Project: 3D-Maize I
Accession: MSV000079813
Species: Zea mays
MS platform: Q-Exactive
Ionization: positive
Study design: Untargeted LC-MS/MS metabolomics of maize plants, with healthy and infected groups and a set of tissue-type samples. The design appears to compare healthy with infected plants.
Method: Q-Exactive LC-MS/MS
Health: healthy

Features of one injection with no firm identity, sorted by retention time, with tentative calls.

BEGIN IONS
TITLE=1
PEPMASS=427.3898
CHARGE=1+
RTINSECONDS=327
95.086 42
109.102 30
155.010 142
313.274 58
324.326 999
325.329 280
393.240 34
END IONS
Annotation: [M+H]+ of C25H50N2O3; a weak lead is carboxymethyl-dimethyl-[3-(octadecanoylamino)propyl]azanium, CCCCCCCCCCCCCCCCCC(=O)NCCC[N+](C)(C)CC(=O)[O-] or something close to it. (p = 0.66).
Peak formulas, by exact mass: 95.086 = C7H11+ | 313.274 = C19H37O3+ | 324.326 = C21H42NO+
Ranked candidates for C25H50N2O3 [M+H]+: 0.66 carboxymethyl-dimethyl-[3-(octadecanoylamino)propyl]azanium, CCCCCCCCCCCCCCCCCC(=O)NCCC[N+](C)(C)CC(=O)[O-] | 0.06 CC(C)CCCCCCCCCCCCCCC(=O)NCCC[N+](C)(C)CC(=O)[O-] | 0.28 something else

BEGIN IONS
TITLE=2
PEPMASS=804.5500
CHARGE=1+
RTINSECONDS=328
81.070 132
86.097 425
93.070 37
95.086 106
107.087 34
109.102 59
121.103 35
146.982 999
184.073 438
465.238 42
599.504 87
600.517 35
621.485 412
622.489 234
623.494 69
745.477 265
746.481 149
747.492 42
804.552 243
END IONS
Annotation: Tentative composition C44H80NNaO8P+. Likely class: Glycerophospholipids. (p = 0.62).
Peak formulas, by exact mass: 81.070 = C6H9+ | 86.097 = C5H12N+ | 95.086 = C7H11+ | 109.102 = C8H13+ | 146.982 = C2H5NaO4P+ | 465.238 = C23H39NaO6P+ | 745.477 = C41H71NaO8P+ loss of C3H9N | 804.552 = precursor

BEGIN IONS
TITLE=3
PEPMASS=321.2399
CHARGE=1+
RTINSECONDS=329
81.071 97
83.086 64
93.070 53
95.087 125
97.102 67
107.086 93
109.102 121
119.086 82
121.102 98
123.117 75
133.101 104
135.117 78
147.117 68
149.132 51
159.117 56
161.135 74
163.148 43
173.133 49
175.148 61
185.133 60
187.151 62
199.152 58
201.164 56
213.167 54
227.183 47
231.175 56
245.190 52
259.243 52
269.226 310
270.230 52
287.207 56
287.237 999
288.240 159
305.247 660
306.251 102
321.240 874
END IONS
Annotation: Tentative composition C18H34NaO3+.

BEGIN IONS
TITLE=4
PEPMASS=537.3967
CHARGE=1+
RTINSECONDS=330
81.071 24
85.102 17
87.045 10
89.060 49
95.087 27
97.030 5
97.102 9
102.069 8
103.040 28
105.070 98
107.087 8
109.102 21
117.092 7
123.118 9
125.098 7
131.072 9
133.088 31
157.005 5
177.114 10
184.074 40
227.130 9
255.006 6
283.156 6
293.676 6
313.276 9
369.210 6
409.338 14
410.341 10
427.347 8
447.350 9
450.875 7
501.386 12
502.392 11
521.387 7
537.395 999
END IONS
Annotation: Small ions: 105.070 C8H9+, 89.060 C4H9O2+. Often a marker: 89.060 (polyethylene glycol unit); isomers are possible.

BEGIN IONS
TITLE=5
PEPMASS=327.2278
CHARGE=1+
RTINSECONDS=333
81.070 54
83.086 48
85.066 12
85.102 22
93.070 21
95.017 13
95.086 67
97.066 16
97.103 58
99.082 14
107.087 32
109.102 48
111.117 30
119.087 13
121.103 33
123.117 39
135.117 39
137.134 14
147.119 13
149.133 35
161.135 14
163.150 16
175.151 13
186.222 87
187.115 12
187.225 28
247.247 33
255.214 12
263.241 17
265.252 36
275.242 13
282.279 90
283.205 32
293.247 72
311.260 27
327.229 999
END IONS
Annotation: Small ions: 149.133 C11H17+, 135.117 C10H15+, 123.117 C9H15+, 111.117 C8H15+, 109.102 C8H13+, 95.086 C7H11+, 93.070 C7H9+, 85.102 C6H13+, 83.086 C6H11+, 81.070 C6H9+.

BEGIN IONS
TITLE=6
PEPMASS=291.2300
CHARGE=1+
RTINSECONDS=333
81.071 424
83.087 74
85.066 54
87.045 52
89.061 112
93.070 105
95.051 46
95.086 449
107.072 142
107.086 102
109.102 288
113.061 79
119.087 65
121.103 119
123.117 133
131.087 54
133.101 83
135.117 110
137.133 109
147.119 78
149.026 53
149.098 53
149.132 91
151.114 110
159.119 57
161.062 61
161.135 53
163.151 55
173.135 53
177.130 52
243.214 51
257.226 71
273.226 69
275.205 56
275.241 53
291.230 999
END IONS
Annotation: Tentative composition C17H32NaO2+. Another ion of the same compound would help confirm this. (p = 0.74).
Peak formulas, by exact mass: 81.071 = C6H9+ | 93.070 = C7H9+ | 95.086 = C7H11+ | 107.086 = C8H11+ | 109.102 = C8H13+ | 123.117 = C9H15+ | 133.101 = C10H13+ | 135.117 = C10H15+ | 137.133 = C10H17+ | 149.132 = C11H17+ | 291.230 = precursor

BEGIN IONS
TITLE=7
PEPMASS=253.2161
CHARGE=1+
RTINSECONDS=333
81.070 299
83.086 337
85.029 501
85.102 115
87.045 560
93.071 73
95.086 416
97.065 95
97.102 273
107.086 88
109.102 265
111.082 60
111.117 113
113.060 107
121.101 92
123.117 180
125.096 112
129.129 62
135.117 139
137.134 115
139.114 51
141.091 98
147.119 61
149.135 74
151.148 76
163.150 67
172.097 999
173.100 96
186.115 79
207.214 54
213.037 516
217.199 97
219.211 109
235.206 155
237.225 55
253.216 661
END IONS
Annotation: Composition C16H29O2+; not identified further. (p = 0.97).
Peak formulas, by exact mass: 81.070 = C6H9+ | 83.086 = C6H11+ | 85.029 = C4H5O2+ | 85.102 = C6H13+ | 87.045 = C4H7O2+ | 95.086 = C7H11+ | 97.065 = C6H9O+ | 97.102 = C7H13+ | 107.086 = C8H11+ | 109.102 = C8H13+ | 111.117 = C8H15+ | 113.060 = C6H9O2+ | 121.101 = C9H13+ | 123.117 = C9H15+ | 125.096 = C8H13O+ | 135.117 = C10H15+ | 141.091 = C8H13O2+ | 151.148 = C11H19+ | 235.206 = C16H27O+ loss of H2O | 253.216 = precursor

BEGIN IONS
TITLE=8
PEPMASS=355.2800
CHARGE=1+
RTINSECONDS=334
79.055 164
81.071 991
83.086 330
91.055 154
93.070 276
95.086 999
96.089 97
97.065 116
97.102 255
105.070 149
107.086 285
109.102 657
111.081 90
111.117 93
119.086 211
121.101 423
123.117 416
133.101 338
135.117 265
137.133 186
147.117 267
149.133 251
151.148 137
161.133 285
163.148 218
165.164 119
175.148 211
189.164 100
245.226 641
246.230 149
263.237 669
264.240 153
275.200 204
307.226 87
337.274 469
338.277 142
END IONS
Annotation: Small ions: 151.148 C11H19+, 149.133 C11H17+, 147.117 C11H15+, 137.133 C10H17+, 135.117 C10H15+, 133.101 C10H13+, 123.117 C9H15+, 121.101 C9H13+, 119.086 C9H11+, 111.117 C8H15+, 111.081 C7H11O+, 109.102 C8H13+, 107.086 C8H11+, 105.070 C8H9+, 97.102 C7H13+, 97.065 C6H9O+, 95.086 C7H11+, 93.070 C7H9+, 91.055 C7H7+, 83.086 C6H11+, 81.071 C6H9+, 79.055 C6H7+. Often a marker: 91.055 (benzyl or tropylium); isomers are possible.

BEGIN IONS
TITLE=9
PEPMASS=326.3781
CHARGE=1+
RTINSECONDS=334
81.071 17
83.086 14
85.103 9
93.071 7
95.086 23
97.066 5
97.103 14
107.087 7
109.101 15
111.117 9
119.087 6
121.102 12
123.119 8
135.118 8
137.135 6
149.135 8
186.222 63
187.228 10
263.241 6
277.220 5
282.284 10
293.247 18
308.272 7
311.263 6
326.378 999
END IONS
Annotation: Composition C22H48N+; not identified further.

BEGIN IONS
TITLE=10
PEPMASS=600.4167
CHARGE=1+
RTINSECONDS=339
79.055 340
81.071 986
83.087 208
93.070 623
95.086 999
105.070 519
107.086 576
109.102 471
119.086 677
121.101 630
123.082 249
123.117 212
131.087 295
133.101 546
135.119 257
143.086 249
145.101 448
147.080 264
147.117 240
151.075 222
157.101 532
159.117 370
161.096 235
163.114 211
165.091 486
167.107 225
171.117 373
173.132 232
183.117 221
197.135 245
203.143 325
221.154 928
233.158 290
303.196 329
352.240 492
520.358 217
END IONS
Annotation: Formula candidates: C36H59NO4P+, score 0.10. Small ions: 173.132 C13H17+, 171.117 C13H15+, 159.117 C12H15+, 157.101 C12H13+, 147.117 C11H15+, 145.101 C11H13+, 143.086 C11H11+, 133.101 C10H13+, 123.117 C9H15+, 121.101 C9H13+, 119.086 C9H11+, 109.102 C8H13+, 107.086 C8H11+, 105.070 C8H9+, 95.086 C7H11+, 93.070 C7H9+, 81.071 C6H9+, 79.055 C6H7+.

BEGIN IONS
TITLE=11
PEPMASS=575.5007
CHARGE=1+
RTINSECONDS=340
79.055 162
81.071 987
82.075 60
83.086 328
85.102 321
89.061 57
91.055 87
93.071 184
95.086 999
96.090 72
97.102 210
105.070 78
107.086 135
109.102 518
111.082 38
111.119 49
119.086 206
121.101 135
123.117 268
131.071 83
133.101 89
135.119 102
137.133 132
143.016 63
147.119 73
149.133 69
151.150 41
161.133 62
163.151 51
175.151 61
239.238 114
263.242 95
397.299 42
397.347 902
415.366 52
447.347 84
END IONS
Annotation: Tentative composition C37H67O4+. This spectrum alone may not be enough to confirm it. (p = 0.58).
Peak formulas, by exact mass: 79.055 = C6H7+ | 81.071 = C6H9+ | 83.086 = C6H11+ | 85.102 = C6H13+ | 91.055 = C7H7+ | 93.071 = C7H9+ | 95.086 = C7H11+ | 97.102 = C7H13+ | 105.070 = C8H9+ | 107.086 = C8H11+ | 109.102 = C8H13+ | 119.086 = C9H11+ | 121.101 = C9H13+ | 123.117 = C9H15+ | 131.071 = C6H11O3+ | 133.101 = C10H13+ | 137.133 = C10H17+ | 149.133 = C11H17+ | 161.133 = C12H17+ | 239.238 = C16H31O+ | 447.347 = C28H47O4+

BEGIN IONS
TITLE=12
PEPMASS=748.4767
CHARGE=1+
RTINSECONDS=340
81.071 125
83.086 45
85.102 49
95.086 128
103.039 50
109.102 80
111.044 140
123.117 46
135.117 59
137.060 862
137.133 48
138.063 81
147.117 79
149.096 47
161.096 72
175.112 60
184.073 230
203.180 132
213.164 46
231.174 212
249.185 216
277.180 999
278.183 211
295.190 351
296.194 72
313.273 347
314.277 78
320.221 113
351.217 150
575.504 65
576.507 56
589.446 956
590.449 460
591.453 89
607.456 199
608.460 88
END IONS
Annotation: Formula candidates: C45H66NO8+, score 0.52; C43H67NNaO8+, score 0.12. Top candidate: [M+H]+ of C45H65NO8. Assuming C45H66NO8+: fragment formulas: 589.446 C36H61O6+, 351.217 C20H31O5+, 313.273 C19H37O3+, 295.190 C17H27O4+, 277.180 C17H25O3+, 249.185 C16H25O2+, 231.174 C16H23O+, 213.164 C16H21+, 203.180 C15H23+, 175.112 C12H15O+, 161.096 C11H13O+, 149.096 C10H13O+, 147.117 C11H15+, 137.133 C10H17+, 137.060 C8H9O2+, 135.117 C10H15+, 123.117 C9H15+, 111.044 C6H7O2+, 109.102 C8H13+, 103.039 C4H7O3+, 95.086 C7H11+, 85.102 C6H13+, 83.086 C6H11+, 81.071 C6H9+.

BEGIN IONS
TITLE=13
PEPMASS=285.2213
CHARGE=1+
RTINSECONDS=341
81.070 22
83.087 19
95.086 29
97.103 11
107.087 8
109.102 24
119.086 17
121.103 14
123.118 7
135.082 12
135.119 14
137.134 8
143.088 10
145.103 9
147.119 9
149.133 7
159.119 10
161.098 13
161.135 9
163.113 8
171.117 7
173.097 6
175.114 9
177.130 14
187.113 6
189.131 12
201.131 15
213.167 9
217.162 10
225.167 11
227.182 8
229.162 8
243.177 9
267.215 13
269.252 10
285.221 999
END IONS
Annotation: Composition C20H29O+; not identified further. This scan alone may not settle the call.

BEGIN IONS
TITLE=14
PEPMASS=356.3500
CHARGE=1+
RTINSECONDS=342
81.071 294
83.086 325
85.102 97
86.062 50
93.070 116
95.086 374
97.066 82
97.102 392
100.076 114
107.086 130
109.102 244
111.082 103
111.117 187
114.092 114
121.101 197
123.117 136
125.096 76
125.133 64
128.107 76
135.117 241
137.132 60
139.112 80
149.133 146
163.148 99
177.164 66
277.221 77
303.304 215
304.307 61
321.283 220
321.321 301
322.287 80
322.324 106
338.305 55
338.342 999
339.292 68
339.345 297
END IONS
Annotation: Small ions: 149.133 C11H17+, 139.112 C9H15O+, 137.132 C10H17+, 135.117 C10H15+, 128.107 C7H14NO+, 125.133 C9H17+, 125.096 C8H13O+, 123.117 C9H15+, 121.101 C9H13+, 114.092 C6H12NO+, 111.117 C8H15+, 109.102 C8H13+, 107.086 C8H11+, 100.076 C5H10NO+, 97.102 C7H13+, 95.086 C7H11+, 93.070 C7H9+, 85.102 C6H13+, 83.086 C6H11+, 81.071 C6H9+.

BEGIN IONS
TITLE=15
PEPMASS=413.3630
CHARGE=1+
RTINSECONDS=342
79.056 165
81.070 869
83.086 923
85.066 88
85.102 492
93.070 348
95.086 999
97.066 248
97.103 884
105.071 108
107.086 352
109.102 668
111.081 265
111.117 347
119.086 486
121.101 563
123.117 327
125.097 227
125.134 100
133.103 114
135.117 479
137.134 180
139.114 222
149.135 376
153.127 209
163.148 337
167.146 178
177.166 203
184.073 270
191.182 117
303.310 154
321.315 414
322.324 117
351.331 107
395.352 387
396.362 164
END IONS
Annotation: Mass differences fit H2O to 395.352. Small ions: 163.148 C12H19+, 135.117 C10H15+, 125.097 C8H13O+, 123.117 C9H15+, 121.101 C9H13+, 119.086 C9H11+, 111.117 C8H15+, 111.081 C7H11O+, 109.102 C8H13+, 107.086 C8H11+, 95.086 C7H11+, 93.070 C7H9+, 85.102 C6H13+, 83.086 C6H11+, 81.070 C6H9+.

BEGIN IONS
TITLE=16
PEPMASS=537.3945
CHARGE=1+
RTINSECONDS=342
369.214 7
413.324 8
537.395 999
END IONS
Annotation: Composition C35H53O4+; not identified further. This scan alone may not settle the call.
